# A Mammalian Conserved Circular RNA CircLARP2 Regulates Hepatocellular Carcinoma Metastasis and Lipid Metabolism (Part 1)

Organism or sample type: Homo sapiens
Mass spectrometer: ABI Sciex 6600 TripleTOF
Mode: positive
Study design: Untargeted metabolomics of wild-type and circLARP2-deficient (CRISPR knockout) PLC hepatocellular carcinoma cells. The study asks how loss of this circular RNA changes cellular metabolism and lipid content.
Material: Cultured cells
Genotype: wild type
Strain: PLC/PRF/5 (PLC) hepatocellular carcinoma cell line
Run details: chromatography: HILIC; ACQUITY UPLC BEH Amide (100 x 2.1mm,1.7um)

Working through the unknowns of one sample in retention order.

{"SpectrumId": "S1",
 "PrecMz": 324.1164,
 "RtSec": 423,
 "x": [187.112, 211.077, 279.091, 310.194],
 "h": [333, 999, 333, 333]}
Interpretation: Ion formula probably C15H19FN3O2S+. Estimated probability 0.51.

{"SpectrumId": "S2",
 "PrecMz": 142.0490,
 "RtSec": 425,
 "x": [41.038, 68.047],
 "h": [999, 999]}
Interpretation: Ion formula probably C6H8NO3+. Possibly formed in the source. Estimated probability 0.81.
Assigned peaks: 41.038: C3H5+

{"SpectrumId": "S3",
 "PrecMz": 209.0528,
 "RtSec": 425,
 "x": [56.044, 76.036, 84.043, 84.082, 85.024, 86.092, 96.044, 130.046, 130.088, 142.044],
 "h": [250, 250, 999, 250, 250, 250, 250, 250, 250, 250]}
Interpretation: Formula candidates: C7H10N2NaO4+, score 0.10. Low-mass fragments fit 84.082 C5H10N+.

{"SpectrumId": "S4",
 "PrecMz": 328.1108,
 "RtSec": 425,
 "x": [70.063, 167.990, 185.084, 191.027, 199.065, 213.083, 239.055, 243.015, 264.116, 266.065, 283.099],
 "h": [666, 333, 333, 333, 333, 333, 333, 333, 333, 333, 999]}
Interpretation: Ion formula probably C11H19N3NaO7+. Another ion of the same compound would help confirm this.

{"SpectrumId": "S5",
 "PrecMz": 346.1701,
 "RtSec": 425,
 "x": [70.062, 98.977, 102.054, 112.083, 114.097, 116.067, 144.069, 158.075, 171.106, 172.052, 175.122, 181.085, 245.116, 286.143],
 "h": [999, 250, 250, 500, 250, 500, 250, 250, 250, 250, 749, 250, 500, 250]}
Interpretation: Ion formula probably C13H24N5O6+. Another ion of the same compound would help confirm this.

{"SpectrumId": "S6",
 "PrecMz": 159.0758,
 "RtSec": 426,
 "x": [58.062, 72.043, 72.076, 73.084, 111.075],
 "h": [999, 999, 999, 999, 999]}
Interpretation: Ion formula probably C6H11N2O3+. Some main peaks are unassigned, so the spectrum may be mixed.

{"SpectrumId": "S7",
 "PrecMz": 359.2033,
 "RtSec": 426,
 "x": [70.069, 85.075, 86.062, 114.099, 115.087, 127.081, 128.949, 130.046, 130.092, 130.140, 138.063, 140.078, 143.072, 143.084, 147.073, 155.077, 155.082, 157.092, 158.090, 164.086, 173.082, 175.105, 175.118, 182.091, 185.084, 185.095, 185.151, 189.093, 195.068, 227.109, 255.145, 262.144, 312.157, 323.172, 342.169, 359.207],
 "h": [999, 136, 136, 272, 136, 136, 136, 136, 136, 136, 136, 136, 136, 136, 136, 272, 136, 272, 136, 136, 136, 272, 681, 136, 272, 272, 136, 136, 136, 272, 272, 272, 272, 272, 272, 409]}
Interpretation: Low-mass fragments fit 115.087 C5H11N2O+, 85.075 C4H9N2+.

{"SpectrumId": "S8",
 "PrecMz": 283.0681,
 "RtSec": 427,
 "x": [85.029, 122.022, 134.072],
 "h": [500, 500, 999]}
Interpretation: Tentatively Prolylglutamic acid, O=C(O)CCC(NC(=O)C1CCCN1)C(=O)O or a related isomer (C10H16N2O5, [M+K]+). Another ion of the same compound would help confirm this. Estimated probability 0.56. The spectrum may be mixed.
Assigned peaks: 85.029: C4H5O2+

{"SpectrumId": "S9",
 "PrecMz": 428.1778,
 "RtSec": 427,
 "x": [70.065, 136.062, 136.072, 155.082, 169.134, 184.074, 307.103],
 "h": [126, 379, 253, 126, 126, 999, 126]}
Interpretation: Ion formula probably C15H31N3O9P+. Another ion of the same compound would help confirm this. Estimated probability 0.52. The spectrum may be mixed.
Assigned peaks: 169.134: C9H17N2O+ | 136.072: C3H10N3O3+ | 70.065: C4H8N+

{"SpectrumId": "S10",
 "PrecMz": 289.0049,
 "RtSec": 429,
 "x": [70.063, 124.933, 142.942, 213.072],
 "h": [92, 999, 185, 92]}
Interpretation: Reads as inorganic or metal-containing ion. Estimated probability 0.65.

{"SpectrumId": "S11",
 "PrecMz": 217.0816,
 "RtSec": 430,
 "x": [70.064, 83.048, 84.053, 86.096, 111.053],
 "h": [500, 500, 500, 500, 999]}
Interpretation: Ion formula probably C8H13N2O5+. Another ion of the same compound would help confirm this. Estimated probability 0.81.
Assigned peaks: 86.096: C5H12N+ | 83.048: C5H7O+ | 70.064: C4H8N+

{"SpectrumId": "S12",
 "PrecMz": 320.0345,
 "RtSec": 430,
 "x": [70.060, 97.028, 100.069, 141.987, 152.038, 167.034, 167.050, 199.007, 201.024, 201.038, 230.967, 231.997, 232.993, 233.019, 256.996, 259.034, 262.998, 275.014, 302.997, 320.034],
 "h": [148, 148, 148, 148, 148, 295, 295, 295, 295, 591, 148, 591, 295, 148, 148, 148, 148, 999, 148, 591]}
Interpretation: Ion formula probably C8H15N3NaO5S2+. Another ion of the same compound would help confirm this. Estimated probability 0.76.
Assigned peaks: 320.034: C8H15N3NaO5S2+ (precursor) | 275.014: C7H12N2NaO4S2+ (CH3NO lost) | 259.034: C7H12N2NaO5S+ (CH3NS lost) | 233.019: C5H10N2NaO5S+ (C3H5NS lost) | 201.024: C5H13O4S2+ | 167.050: C7H12NaOS+ | 152.038: C4H10NO3S+ | 97.028: C5H5O2+

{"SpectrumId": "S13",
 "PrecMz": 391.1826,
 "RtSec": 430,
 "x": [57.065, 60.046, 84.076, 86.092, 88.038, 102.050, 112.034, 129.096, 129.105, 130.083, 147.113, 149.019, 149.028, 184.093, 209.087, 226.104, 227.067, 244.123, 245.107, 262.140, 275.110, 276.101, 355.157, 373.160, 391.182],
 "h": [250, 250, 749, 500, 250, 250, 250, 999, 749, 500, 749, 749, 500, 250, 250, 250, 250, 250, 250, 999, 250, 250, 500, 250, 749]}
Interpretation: Losses from the precursor: C5H7NO3 to 262.140. Low-mass fragments fit 88.038 C3H6NO2+.

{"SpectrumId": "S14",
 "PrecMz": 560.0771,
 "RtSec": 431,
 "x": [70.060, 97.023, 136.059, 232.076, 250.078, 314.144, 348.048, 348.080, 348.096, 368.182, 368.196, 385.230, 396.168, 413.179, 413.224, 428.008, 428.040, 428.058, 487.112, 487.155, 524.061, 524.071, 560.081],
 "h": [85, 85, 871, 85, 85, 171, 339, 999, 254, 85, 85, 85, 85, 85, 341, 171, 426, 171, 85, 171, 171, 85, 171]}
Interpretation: Ion formula probably C15H24N5O14P2+. Estimated probability 0.78.
Assigned peaks: 560.081: C15H24N5O14P2+ (precursor) | 136.059: C4H10NO4+

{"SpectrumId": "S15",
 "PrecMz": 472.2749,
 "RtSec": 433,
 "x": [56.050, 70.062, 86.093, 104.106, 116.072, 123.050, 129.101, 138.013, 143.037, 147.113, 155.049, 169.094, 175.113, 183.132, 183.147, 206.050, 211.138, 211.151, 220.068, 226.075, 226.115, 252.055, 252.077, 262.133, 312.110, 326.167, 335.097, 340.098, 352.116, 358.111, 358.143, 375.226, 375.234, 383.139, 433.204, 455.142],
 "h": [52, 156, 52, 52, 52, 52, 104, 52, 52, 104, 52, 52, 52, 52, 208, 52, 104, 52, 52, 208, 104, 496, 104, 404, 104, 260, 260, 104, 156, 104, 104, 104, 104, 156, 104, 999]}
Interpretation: Low-mass fragments fit 104.106 C5H14NO+, 56.050 C3H6N+. The spectrum may be mixed.

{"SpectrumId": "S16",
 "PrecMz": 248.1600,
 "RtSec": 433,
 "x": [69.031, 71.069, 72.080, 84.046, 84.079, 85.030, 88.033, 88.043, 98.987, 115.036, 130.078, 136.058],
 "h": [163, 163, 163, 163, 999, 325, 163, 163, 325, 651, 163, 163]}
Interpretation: Low-mass fragments fit 84.046 C4H6NO+, 72.080 C4H10N+.
